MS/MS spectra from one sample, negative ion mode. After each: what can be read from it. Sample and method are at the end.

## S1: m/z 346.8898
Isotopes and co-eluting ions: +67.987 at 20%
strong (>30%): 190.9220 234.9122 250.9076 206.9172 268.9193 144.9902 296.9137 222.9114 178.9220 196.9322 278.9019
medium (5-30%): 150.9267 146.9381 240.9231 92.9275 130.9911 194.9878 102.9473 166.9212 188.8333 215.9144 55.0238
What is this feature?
Reads as inorganic or metal-containing ion. (p = 0.80). RT = 399 s Collision energy 30.

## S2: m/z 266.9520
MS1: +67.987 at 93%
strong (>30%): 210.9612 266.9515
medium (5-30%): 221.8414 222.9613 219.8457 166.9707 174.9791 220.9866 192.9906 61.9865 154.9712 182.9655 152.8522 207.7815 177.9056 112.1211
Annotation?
Reads as inorganic or metal-containing ion. (p = 0.80). RT = 431 s Collision energy 30.

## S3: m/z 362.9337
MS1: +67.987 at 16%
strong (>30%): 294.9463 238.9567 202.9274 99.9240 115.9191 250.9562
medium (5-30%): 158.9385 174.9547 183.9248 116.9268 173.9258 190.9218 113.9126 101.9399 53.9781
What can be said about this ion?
Reads as inorganic or metal-containing ion. (p = 0.80). RT = 376 s Collision energy 30.

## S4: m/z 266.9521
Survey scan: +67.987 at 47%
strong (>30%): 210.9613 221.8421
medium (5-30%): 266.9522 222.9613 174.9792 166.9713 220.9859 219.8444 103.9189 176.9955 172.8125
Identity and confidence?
Reads as inorganic or metal-containing ion. (p = 0.80). RT = 375 s Collision energy 30.

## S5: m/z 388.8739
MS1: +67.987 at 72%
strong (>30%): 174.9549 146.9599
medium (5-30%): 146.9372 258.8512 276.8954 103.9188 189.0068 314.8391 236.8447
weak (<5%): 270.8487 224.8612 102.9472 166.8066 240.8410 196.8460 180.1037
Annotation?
Reads as inorganic or metal-containing ion. (p = 0.80). RT = 405 s Collision energy 30.

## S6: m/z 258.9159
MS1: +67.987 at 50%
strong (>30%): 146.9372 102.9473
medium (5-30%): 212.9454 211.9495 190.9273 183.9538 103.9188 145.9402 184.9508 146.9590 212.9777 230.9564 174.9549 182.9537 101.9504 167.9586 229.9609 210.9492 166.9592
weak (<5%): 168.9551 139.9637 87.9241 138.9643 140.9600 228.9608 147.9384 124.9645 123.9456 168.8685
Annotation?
Reads as inorganic or metal-containing ion. (p = 0.80). RT = 423 s Collision energy 30.

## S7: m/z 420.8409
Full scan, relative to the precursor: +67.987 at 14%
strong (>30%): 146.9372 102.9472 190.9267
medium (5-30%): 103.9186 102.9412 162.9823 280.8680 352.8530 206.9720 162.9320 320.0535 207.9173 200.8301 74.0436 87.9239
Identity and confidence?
Reads as inorganic or metal-containing ion. (p = 0.80). RT = 357 s Collision energy 30.

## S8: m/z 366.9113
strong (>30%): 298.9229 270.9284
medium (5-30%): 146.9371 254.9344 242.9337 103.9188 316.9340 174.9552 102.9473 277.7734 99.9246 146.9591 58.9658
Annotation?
Reads as inorganic or metal-containing ion. (p = 0.80). RT = 396 s Collision energy 30.

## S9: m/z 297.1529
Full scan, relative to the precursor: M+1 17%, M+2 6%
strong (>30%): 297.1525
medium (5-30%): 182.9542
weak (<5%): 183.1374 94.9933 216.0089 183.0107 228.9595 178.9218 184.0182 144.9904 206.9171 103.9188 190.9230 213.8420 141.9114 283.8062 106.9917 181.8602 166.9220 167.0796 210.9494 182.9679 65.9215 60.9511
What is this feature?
Best ion formula, uncertain: C16H25O3S-. The call may need more than this one scan. RT = 398 s Collision energy 30.

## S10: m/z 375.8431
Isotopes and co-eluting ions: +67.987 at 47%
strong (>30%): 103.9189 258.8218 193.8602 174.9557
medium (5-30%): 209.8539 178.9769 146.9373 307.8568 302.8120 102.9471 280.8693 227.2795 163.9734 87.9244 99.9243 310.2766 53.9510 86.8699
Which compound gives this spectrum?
Reads as inorganic or metal-containing ion. (p = 0.80). RT = 385 s Collision energy 30.

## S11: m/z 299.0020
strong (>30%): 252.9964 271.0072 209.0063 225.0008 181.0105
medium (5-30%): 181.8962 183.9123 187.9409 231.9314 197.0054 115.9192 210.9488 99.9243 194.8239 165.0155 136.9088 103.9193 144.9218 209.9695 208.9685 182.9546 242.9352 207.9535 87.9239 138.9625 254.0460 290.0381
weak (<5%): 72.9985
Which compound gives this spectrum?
Losses from the precursor: CO to 271.0072, CH2O2 to 252.9964. RT = 403 s Collision energy 30.

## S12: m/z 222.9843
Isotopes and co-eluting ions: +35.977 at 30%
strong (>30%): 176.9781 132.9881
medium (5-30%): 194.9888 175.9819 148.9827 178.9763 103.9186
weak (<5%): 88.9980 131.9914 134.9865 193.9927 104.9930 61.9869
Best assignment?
Reads as inorganic or metal-containing ion. (p = 0.80). RT = 414 s Collision energy 30.

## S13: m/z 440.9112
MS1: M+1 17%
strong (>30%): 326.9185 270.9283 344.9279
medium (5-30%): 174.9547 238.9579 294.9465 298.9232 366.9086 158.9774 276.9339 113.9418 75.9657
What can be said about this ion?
Reads as inorganic or metal-containing ion. (p = 0.80). RT = 405 s Collision energy 30.

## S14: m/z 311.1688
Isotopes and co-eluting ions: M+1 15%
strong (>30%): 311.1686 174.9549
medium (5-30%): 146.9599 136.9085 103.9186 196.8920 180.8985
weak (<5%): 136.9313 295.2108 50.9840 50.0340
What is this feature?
Likely formula C17H28O3S ([M-H]-, ion C17H27O3S-). RT = 427 s Collision energy 30.

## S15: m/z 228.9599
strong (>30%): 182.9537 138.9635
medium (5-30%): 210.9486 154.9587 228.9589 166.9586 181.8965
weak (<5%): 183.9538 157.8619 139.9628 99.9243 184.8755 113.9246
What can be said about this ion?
Reads as inorganic or metal-containing ion. (p = 0.80). RT = 368 s Collision energy 30.

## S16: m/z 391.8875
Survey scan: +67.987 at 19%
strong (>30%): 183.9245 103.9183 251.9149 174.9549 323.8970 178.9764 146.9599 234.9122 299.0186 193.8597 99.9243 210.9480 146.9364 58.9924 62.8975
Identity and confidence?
Reads as inorganic or metal-containing ion. (p = 0.80). RT = 412 s Collision energy 30.

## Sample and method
Organism listed for the study: Reticulitermes speratus
MS platform: Q Exactive
Run details: organism: Reticulitermes speratus; isolate: SQMC_MT552; sex: female; tissue: Secondary queen midgut content
